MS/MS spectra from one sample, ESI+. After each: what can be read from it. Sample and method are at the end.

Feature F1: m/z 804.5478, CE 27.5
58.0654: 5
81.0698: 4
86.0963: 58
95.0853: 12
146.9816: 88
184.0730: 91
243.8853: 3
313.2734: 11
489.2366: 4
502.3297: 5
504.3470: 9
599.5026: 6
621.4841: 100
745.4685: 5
Best ion formula, uncertain: C44H80NNaO8P+. Elutes at 17.2 min.
Fragment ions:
58.0654: C3H8N+
86.0963: C5H12N+
95.0853: C7H11+
146.9816: C2H5NaO4P+
313.2734: C19H37O3+
502.3297: C26H49NO6P+
599.5026: C39H67O4+

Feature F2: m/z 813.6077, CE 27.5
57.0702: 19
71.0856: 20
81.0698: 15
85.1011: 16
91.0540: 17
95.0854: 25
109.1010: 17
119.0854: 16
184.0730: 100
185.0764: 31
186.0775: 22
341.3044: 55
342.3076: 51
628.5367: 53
Best ion formula, uncertain: C45H86N2O8P+. This ion alone may not settle the call. The spectrum may be mixed. Elutes at 17.2 min.
Fragment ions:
57.0702: C4H9+
71.0856: C5H11+
81.0698: C6H9+
85.1011: C6H13+
91.0540: C7H7+
95.0854: C7H11+
109.1010: C8H13+
119.0854: C9H11+
341.3044: C21H41O3+

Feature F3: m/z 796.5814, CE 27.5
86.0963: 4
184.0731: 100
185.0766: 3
Best ion formula, uncertain: C45H83NO8P+. Elutes at 17.2 min.
Fragment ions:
86.0963: C5H12N+

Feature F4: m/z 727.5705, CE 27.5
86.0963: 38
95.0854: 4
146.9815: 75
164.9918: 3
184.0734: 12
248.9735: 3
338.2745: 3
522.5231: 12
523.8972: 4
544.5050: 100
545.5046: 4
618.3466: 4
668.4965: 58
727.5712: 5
Ion C39H81N2NaO6P+, likely [M+Na]+ of C39H81N2O6P; structure open. Elutes at 17.3 min.
Fragment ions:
86.0963: C5H12N+
146.9815: C2H5NaO4P+
522.5231: C34H68NO2+
544.5050: C34H67NNaO2+
668.4965: C36H72NNaO6P+
727.5712: C39H81N2NaO6P+ (precursor)

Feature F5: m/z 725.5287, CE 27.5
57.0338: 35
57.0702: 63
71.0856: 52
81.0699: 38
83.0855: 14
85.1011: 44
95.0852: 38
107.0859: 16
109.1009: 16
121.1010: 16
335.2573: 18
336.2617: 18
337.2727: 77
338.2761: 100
Best ion formula, uncertain: C41H75NO7P+. What was isolated is the M+1 isotope of that ion. Elutes at 17.4 min.

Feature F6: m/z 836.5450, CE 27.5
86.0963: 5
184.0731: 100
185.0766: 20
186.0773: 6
Ion C46H79NO10P+, likely [M+H]+ of C46H78NO10P; structure open. A better scan would help confirm this. The spectrum may be mixed. Elutes at 17.4 min.
Fragment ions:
86.0963: C5H12N+

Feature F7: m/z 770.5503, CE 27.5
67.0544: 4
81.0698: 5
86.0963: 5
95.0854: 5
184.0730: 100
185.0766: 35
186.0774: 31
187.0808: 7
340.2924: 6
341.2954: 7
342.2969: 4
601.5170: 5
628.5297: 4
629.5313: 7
Small ions: 95.0854 C7H11+, 86.0963 C5H12N+, 81.0698 C6H9+. Elutes at 17.4 min.

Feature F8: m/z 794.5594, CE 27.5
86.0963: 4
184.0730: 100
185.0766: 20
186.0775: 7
Best ion formula, uncertain: C45H79NO8P+. The spectrum may be mixed. Elutes at 17.4 min.

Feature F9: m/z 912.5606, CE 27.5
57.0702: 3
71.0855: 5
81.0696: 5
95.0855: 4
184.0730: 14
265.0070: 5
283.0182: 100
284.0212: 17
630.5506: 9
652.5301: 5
Likely the lipid PI 38:3 (C47H85O13P, [M+Na]+). What was isolated is the M+1 isotope of that ion. Elutes at 17.6 min.

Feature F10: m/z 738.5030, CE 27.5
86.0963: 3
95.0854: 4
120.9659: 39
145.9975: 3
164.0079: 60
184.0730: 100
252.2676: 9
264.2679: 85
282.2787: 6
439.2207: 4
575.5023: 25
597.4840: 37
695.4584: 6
Best ion formula, uncertain: C39H74NNaO8P+. Elutes at 17.6 min.
Fragment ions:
164.0079: C2H8NNaO4P+
252.2676: C17H34N+
264.2679: C18H34N+
282.2787: C18H36NO+
597.4840: C37H66NaO4+

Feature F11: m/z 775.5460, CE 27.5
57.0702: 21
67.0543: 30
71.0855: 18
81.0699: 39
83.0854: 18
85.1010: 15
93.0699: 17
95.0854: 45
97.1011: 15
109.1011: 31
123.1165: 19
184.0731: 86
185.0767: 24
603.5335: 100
Small ions: 123.1165 C9H15+, 109.1011 C8H13+, 97.1011 C7H13+, 95.0854 C7H11+, 93.0699 C7H9+, 85.1010 C6H13+, 83.0854 C6H11+, 81.0699 C6H9+, 71.0855 C5H11+, 67.0543 C5H7+, 57.0702 C4H9+. Elutes at 17.6 min.

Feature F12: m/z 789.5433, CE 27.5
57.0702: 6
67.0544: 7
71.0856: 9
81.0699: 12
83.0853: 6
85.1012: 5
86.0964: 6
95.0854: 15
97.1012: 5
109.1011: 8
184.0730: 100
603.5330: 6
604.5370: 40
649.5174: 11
Likely the lipid PS 36:2 (C42H78NO10P, [M+H]+). What was isolated is the M+1 isotope of that ion. Elutes at 17.8 min.

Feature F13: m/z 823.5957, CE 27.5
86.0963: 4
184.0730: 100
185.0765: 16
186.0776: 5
Likely the lipid PC 38:6 (C46H80NO8P, [M+NH4]+). Elutes at 17.9 min.
Fragment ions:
86.0963: C5H12N+

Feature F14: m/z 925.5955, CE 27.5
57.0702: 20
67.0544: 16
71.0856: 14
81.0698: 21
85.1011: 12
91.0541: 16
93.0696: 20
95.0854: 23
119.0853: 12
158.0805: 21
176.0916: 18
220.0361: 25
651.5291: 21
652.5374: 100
Small ions: 119.0853 C9H11+, 95.0854 C7H11+, 93.0696 C7H9+, 91.0541 C7H7+, 85.1011 C6H13+, 81.0698 C6H9+, 71.0856 C5H11+, 67.0544 C5H7+, 57.0702 C4H9+. Elutes at 17.9 min.

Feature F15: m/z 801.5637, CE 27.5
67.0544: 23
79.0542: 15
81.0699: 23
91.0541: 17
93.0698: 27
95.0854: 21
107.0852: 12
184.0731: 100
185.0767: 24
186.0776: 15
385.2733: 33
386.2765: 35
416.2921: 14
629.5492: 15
Small ions: 107.0852 C8H11+, 95.0854 C7H11+, 93.0698 C7H9+, 91.0541 C7H7+, 81.0699 C6H9+, 79.0542 C6H7+, 67.0544 C5H7+. Elutes at 18.0 min.

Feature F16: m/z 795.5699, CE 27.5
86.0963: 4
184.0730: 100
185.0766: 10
Best ion formula, uncertain: C45H81NO8P+. The spectrum may be mixed. Elutes at 18.0 min.

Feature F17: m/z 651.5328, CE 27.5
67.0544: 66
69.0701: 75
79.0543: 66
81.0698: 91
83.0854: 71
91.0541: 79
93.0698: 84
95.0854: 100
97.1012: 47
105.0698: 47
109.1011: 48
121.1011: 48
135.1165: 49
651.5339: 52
Small ions: 135.1165 C10H15+, 121.1011 C9H13+, 109.1011 C8H13+, 105.0698 C8H9+, 97.1012 C7H13+, 95.0854 C7H11+, 93.0698 C7H9+, 91.0541 C7H7+, 83.0854 C6H11+, 81.0698 C6H9+, 79.0543 C6H7+, 69.0701 C5H9+, 67.0544 C5H7+. Elutes at 18.0 min.

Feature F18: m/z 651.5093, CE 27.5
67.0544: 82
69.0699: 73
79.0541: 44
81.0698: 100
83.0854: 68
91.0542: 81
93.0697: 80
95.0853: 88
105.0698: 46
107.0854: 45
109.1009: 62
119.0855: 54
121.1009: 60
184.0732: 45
Small ions: 121.1009 C9H13+, 119.0855 C9H11+, 109.1009 C8H13+, 107.0854 C8H11+, 105.0698 C8H9+, 95.0853 C7H11+, 93.0697 C7H9+, 91.0542 C7H7+, 83.0854 C6H11+, 81.0698 C6H9+, 79.0541 C6H7+, 69.0699 C5H9+, 67.0544 C5H7+. Ranked ion formulas (unconfirmed): C39H72O5P+ (100% of fragment height); C41H67N2O4+ (100% of fragment height). Elutes at 18.1 min.

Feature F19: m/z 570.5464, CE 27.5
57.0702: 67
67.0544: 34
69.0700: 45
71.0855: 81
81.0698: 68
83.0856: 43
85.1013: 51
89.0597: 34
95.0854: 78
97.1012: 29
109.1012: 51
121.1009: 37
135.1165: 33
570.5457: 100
Small ions: 135.1165 C10H15+, 121.1009 C9H13+, 109.1012 C8H13+, 97.1012 C7H13+, 95.0854 C7H11+, 89.0597 C4H9O2+, 85.1013 C6H13+, 83.0856 C6H11+, 81.0698 C6H9+, 71.0855 C5H11+, 69.0700 C5H9+, 67.0544 C5H7+, 57.0702 C4H9+. Elutes at 18.1 min.

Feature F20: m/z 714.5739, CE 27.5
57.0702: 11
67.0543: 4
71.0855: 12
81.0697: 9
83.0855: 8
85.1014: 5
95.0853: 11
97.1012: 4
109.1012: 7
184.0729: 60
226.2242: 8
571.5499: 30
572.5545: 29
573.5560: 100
Losses from the precursor: C2H8NO4P to 573.5560. Small ions: 109.1012 C8H13+, 95.0853 C7H11+, 85.1014 C6H13+, 83.0855 C6H11+, 81.0697 C6H9+, 71.0855 C5H11+, 57.0702 C4H9+. Elutes at 18.1 min.

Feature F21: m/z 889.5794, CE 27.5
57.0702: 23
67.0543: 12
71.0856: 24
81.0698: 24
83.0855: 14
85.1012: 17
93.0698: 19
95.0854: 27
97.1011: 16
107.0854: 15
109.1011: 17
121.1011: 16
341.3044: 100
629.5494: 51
A weak lead: PI 38:3, C47H85O13P, [M+H]+. Elutes at 18.1 min.
Fragment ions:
57.0702: C4H9+
67.0543: C5H7+
71.0856: C5H11+
81.0698: C6H9+
83.0855: C6H11+
85.1012: C6H13+
93.0698: C7H9+
95.0854: C7H11+
97.1011: C7H13+
107.0854: C8H11+
109.1011: C8H13+
121.1011: C9H13+
341.3044: C21H41O3+
629.5494: C41H73O4+

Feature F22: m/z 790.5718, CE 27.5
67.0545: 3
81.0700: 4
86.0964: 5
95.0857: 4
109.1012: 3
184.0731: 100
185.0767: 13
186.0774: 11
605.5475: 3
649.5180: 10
Best ion formula, uncertain: C44H82NNaO7P+. This ion alone may not settle the call. Elutes at 18.3 min.
Fragment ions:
86.0964: C5H12N+

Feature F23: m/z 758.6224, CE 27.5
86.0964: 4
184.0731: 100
Lipid SM 38:2;O2 (C43H85N2O6P, [M+H]+); chains and positions are not fixed. What was isolated is the M+1 isotope of that ion. The spectrum may be mixed. Elutes at 18.3 min.

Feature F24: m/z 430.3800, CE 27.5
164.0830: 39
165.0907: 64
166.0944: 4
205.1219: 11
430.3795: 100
Ranked ion formulas (unconfirmed): C25H53NO2P+ (82% of fragment height). Elutes at 18.3 min.

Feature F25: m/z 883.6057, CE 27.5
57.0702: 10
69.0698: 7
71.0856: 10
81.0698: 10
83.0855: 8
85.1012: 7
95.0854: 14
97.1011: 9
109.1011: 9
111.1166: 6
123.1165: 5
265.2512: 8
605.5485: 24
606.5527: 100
The ion is C45H89NO13P+. What was isolated is the M+1 isotope of that ion. Elutes at 18.4 min.

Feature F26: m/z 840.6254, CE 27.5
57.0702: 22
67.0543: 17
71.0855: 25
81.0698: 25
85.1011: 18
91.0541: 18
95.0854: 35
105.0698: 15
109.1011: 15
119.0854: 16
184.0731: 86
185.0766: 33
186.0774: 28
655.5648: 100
Small ions: 119.0854 C9H11+, 109.1011 C8H13+, 105.0698 C8H9+, 95.0854 C7H11+, 91.0541 C7H7+, 85.1011 C6H13+, 81.0698 C6H9+, 71.0855 C5H11+, 67.0543 C5H7+, 57.0702 C4H9+. The spectrum may be mixed. Elutes at 18.4 min.

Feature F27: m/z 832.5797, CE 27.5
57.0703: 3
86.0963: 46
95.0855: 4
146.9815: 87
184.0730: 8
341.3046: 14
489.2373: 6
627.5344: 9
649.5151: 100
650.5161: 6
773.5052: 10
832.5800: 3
Ion C46H84NNaO8P+, likely [M+Na]+ of C46H84NO8P; structure open. Likely class: Glycerophospholipids. Elutes at 18.5 min.
Fragment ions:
86.0963: C5H12N+
146.9815: C2H5NaO4P+
341.3046: C21H41O3+
489.2373: C25H39NaO6P+
627.5344: C41H71O4+
773.5052: C43H75NaO8P+
832.5800: C46H84NNaO8P+ (precursor)

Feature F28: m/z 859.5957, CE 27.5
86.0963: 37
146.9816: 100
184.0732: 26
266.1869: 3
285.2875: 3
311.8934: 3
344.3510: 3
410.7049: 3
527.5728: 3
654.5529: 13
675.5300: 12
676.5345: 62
Best ion formula, uncertain: C49H84N2O8P+. This ion alone may not settle the call. Elutes at 18.5 min.

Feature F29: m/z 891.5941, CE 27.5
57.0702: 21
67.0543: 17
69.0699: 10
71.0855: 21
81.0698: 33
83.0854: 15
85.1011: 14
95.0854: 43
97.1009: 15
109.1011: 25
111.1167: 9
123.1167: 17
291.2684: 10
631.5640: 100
A weak lead: PI 38:2, C47H87O13P, [M+H]+. This ion alone may not settle the call. Elutes at 18.5 min.
Fragment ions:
57.0702: C4H9+
67.0543: C5H7+
69.0699: C5H9+
71.0855: C5H11+
81.0698: C6H9+
83.0854: C6H11+
85.1011: C6H13+
95.0854: C7H11+
97.1009: C7H13+
109.1011: C8H13+
111.1167: C8H15+
123.1167: C9H15+
291.2684: C20H35O+
631.5640: C41H75O4+

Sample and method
Mass spectrometer: Thermo Q Exactive Orbitrap
Run details: method: positive mode; run type: pooled QC; treatment: High Fat Diet; chromatography: Reversed phase; Imtakt Cadenza CD-C18 (150 x 2.1mm, 3um); sample source: Heart; material: Heart
Study: Effect of high fat diet on heart lipidome in CHCHD10 mutant mice
